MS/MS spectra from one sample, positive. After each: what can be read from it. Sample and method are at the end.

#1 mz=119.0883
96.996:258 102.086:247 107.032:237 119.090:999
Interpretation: Ion formula probably C6H15S+. Eluted at 3.9 min.

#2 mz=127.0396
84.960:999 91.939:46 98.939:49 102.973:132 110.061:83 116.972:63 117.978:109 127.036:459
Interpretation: Likely inorganic or metal-containing ion. Eluted at 1.5 min.

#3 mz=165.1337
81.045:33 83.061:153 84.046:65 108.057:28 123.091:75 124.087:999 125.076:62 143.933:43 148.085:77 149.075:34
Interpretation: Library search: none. Formula: undetermined. Eluted at 10.1 min.

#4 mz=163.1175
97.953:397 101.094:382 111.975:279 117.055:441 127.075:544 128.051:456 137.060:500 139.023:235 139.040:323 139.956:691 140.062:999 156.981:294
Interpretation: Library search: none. Formula: undetermined. Eluted at 4.1 min.

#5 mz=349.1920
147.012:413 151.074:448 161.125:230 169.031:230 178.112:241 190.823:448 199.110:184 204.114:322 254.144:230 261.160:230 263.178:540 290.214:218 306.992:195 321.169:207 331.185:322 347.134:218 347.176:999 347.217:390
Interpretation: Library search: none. Candidate ion formulas, none certain: C19H29N2O2S+, score 0.14. Eluted at 9.6 min.

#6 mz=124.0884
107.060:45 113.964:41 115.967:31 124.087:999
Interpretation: Ion formula probably C6H10N3+. Eluted at 6.7 min.

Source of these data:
MS platform: maXis
Study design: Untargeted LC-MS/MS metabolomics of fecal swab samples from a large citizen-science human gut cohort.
Run type: blank
Data set: AmericanGut3K dataset
Accession: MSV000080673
